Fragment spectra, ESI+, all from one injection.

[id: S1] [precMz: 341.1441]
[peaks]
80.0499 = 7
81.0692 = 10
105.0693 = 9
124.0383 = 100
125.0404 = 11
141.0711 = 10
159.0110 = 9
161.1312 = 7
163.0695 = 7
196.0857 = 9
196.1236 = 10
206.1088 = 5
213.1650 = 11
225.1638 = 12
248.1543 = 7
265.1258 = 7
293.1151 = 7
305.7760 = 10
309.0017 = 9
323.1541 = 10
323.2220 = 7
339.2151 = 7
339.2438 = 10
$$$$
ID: Fragments with one fitting formula: 105.0693 C8H9+, 81.0692 C6H9+, 80.0499 C5H6N+. RT 5.3 min.

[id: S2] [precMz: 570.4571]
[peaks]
85.1013 = 5 [C6H13+]
89.0605 = 22 [C4H9O2+]
95.0813 = 3
113.1330 = 5 [C8H17+]
127.1468 = 5
133.0843 = 19
171.1439 = 3
177.1125 = 10 [C8H17O4+]
178.1174 = 3
183.2107 = 3 [C13H27+]
210.1108 = 3 [C11H16NO3+]
213.1624 = 4 [C16H21+]
227.1974 = 8
228.2067 = 3
228.2397 = 3
235.7959 = 3
239.1457 = 3
242.2819 = 4
245.2249 = 3 [C18H29+]
255.2290 = 11
256.2294 = 5
271.2633 = 4 [C17H35O2+]
284.3014 = 3
292.2396 = 3
371.2260 = 14 [C16H35O9+]
391.2711 = 5
406.2169 = 3
458.6761 = 3
509.4026 = 3 [C27H57O8+]
515.4072 = 3
553.4321 = 37 [C29H61O9+]
554.4357 = 21
555.4364 = 5
568.4225 = 3
568.5736 = 3
570.4564 = 100 [precursor]
$$$$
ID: Best ion formula, uncertain: C29H64NO9+. RT 6.7 min.
Candidates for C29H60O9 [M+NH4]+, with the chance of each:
CCCCCCCCCCCCCOCCOCCOCCOCCOCCOCCOCCOCCO, p=0.10
CC(C)CCCCCCCCCCOCCOCCOCCOCCOCCOCCOCCOCCO, p=0.04
none of these, p=0.86

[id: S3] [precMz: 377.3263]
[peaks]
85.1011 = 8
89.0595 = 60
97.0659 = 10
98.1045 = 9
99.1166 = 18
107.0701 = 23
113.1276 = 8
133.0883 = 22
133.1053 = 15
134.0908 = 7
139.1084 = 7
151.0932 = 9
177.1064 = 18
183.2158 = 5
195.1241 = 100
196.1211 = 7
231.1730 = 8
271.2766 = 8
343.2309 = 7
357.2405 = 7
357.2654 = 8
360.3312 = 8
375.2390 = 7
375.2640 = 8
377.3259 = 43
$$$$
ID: Composition C21H45O5+; not identified further. A better scan would help confirm this. RT 6.7 min.

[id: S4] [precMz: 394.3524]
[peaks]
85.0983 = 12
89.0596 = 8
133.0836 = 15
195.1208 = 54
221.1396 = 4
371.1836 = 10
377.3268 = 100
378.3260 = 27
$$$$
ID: Best ion formula, uncertain: C21H48NO5+. A better scan would help confirm this. RT 6.7 min.

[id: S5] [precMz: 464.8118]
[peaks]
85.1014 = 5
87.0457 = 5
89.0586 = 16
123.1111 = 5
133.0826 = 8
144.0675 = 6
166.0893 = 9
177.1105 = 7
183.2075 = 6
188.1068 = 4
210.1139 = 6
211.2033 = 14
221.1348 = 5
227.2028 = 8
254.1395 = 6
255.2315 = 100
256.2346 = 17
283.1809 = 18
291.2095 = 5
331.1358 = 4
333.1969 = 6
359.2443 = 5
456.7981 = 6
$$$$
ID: Fragments with one fitting formula: 89.0586 C4H9O2+, 85.1014 C6H13+. Possible markers: 89.0586 (polyethylene glycol unit). RT 6.8 min.

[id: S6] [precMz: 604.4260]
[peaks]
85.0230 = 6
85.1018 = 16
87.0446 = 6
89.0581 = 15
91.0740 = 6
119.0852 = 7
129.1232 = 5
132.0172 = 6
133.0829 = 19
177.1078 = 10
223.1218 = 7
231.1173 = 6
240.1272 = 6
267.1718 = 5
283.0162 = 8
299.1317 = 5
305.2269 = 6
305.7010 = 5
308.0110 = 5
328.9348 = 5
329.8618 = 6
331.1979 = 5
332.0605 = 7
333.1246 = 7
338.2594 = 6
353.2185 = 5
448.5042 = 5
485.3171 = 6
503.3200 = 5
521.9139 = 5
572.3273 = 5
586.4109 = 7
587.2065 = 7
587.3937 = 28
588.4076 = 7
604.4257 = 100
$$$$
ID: Fragments with one fitting formula: 119.0852 C9H11+, 87.0446 C4H7O2+, 85.1018 C6H13+. RT 4.6 min.

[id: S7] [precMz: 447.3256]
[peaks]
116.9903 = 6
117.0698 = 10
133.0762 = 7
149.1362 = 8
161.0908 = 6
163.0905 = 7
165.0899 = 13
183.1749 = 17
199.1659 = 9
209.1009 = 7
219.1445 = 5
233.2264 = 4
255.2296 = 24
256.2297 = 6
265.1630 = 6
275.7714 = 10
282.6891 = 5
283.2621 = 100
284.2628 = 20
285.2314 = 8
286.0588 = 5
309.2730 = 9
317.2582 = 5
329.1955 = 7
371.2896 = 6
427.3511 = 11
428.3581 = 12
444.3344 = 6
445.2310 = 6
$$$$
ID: Fragments with one fitting formula: 161.0908 C6H13N2O3+, 117.0698 C9H9+. RT 7.5 min.

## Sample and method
Organism: Homo sapiens
Acquired on: maXis impact HD
Method: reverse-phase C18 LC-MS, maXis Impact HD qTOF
Extract: 90% ethanol-water
Material: stool (fecal swab)
Title: American Gut Phase 1 - Metabolomics
Tags: human, stool, fecal, metabolome
